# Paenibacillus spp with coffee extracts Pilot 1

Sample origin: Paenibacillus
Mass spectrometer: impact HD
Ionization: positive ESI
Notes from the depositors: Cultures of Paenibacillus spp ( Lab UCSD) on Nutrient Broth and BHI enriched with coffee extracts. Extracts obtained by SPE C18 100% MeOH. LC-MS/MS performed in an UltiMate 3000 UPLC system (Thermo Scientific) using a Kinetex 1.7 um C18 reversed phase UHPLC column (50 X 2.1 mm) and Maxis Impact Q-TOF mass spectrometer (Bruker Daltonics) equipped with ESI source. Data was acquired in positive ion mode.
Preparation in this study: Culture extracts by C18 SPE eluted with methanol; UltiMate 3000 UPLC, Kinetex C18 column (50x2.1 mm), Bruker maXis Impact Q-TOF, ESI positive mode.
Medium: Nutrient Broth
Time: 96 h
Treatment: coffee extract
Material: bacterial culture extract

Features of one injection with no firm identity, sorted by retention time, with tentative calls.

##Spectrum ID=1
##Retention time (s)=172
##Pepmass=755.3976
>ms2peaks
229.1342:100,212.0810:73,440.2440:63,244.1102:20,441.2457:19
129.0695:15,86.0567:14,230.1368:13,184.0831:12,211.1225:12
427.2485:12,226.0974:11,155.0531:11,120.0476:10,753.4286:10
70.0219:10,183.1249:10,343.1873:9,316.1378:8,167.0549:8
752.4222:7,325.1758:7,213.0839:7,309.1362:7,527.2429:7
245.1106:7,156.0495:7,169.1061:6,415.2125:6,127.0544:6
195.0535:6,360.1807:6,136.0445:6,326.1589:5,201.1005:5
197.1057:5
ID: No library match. Formula: undetermined. Fragments with one fitting formula: 127.0544 C10H7+.

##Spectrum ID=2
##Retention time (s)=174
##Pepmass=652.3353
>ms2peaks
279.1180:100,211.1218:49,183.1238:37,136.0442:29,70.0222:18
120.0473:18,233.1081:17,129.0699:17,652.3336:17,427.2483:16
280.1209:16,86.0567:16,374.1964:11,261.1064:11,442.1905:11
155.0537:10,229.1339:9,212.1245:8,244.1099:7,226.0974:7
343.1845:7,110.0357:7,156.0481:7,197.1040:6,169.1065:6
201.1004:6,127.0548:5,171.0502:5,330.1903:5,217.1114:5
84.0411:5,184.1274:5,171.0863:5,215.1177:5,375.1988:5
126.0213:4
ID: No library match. Formula: undetermined. Fragments with one fitting formula: 127.0548 C10H7+.

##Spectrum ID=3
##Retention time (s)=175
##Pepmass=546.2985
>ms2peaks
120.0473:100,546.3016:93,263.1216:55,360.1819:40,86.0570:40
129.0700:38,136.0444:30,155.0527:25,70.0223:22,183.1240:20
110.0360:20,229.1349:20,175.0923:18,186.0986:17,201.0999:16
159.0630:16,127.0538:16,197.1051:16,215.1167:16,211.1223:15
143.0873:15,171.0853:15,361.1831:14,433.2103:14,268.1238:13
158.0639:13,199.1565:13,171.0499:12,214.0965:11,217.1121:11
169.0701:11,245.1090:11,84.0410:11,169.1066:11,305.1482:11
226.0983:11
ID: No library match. Formula: undetermined. Fragments with one fitting formula: 127.0538 C10H7+.
